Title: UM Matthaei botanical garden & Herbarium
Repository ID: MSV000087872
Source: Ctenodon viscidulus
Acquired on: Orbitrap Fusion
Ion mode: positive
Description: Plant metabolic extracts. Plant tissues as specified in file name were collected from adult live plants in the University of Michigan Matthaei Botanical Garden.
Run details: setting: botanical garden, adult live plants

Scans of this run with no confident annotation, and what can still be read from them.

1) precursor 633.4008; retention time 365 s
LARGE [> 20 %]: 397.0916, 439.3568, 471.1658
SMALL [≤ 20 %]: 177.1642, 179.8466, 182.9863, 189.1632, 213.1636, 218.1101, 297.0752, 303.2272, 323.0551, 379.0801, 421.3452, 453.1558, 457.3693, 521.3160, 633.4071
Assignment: Ion C36H57O9+, likely [M+H]+ of C36H56O9; structure open.
Peak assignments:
- 189.1632 C14H21+
- 297.0752 C17H13O5+
- 421.3452 C30H45O+
- 439.3568 C30H47O2+
- 633.4071 precursor

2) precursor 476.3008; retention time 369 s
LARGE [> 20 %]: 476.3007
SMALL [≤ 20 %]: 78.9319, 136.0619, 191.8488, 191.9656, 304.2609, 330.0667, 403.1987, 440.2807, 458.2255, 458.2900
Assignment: Best ion formula, uncertain: C27H42NO6+.
Peak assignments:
- 440.2807 C27H38NO4+ (loss of 2 H2O)
- 458.2900 C27H40NO5+ (loss of H2O)
- 476.3007 precursor

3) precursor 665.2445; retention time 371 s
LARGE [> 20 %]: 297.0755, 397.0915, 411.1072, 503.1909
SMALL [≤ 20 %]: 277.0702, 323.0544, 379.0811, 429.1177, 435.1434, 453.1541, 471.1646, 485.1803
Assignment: Ion C32H41O15+, likely [M+H]+ of C32H40O15; structure open. This scan alone may not settle the call.
Peak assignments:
- 297.0755 C17H13O5+
- 323.0544 C18H11O6+
- 397.0915 C21H17O8+
- 411.1072 C22H19O8+
- 429.1177 C22H21O9+
- 453.1541 C25H25O8+
- 503.1909 C26H31O10+

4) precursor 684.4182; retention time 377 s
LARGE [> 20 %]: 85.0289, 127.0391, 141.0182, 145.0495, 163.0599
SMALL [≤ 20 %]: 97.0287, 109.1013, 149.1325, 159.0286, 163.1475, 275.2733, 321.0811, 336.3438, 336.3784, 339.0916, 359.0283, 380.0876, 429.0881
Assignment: Fragments with one fitting formula: 163.1475 C12H19+, 149.1325 C11H17+, 127.0391 C6H7O3+, 109.1013 C8H13+, 97.0287 C5H5O2+, 85.0289 C4H5O2+.

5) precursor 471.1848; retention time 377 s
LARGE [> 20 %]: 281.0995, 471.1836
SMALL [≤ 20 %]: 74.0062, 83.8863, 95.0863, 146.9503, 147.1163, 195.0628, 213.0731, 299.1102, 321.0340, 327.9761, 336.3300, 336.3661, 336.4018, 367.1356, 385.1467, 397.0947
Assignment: Likely CC(O)CC(=O)OC(C)CC(=O)OC(C)CC(=O)OC(C)CC(=O)OC(C)CC(=O)O (C20H32O11, [M+Na]+).
Ranked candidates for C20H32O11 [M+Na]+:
- CC(O)CC(=O)OC(C)CC(=O)OC(C)CC(=O)OC(C)CC(=O)OC(C)CC(=O)O, p=0.77
- not listed, p=0.23
Peak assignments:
- 147.1163 C11H15+
- 195.0628 C8H12NaO4+
- 213.0731 C8H14NaO5+
- 281.0995 C12H18NaO6+
- 299.1102 C12H20NaO7+
- 367.1356 C16H24NaO8+
- 385.1467 C16H26NaO9+ (loss of C4H6O2)
- 471.1836 precursor

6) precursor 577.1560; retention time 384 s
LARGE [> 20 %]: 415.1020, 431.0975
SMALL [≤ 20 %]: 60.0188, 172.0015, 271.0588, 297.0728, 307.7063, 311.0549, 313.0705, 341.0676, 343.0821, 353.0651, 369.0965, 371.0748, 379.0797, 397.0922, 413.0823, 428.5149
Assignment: Ion C27H29O14+, likely [M+H]+ of C27H28O14; structure open. Likely class: Flavonoids.
Peak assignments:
- 311.0549 C17H11O6+
- 313.0705 C17H13O6+
- 353.0651 C19H13O7+
- 369.0965 C20H17O7+
- 371.0748 C19H15O8+
- 397.0922 C21H17O8+
- 415.1020 C21H19O9+
- 431.0975 C21H19O10+

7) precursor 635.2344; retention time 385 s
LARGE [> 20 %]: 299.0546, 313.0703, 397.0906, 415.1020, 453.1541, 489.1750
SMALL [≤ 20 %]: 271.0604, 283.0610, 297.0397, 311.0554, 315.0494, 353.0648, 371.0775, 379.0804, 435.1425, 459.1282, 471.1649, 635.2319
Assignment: Ion C31H39O14+, likely [M+H]+ of C31H38O14; structure open. This scan alone may not settle the call.
Peak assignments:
- 299.0546 C16H11O6+
- 311.0554 C17H11O6+
- 313.0703 C17H13O6+
- 315.0494 C16H11O7+
- 353.0648 C19H13O7+
- 371.0775 C19H15O8+
- 397.0906 C21H17O8+
- 415.1020 C21H19O9+
- 453.1541 C25H25O8+
- 459.1282 C23H23O10+
- 471.1649 C25H27O9+
- 489.1750 C25H29O10+
- 635.2319 precursor

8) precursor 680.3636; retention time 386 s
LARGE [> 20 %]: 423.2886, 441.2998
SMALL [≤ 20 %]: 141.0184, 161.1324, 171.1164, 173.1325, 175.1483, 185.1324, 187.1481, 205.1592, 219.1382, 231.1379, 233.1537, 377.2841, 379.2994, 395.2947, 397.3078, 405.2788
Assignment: Ion C35H54NO12+, likely [M+NH4]+ of C35H50O12; structure open.
Peak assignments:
- 141.0184 C6H5O4+
- 171.1164 C13H15+
- 173.1325 C13H17+
- 175.1483 C13H19+
- 185.1324 C14H17+
- 187.1481 C14H19+
- 205.1592 C14H21O+
- 219.1382 C14H19O2+
- 231.1379 C15H19O2+
- 377.2841 C27H37O+
- 379.2994 C27H39O+
- 395.2947 C27H39O2+
- 405.2788 C28H37O2+
- 423.2886 C28H39O3+
- 441.2998 C28H41O4+
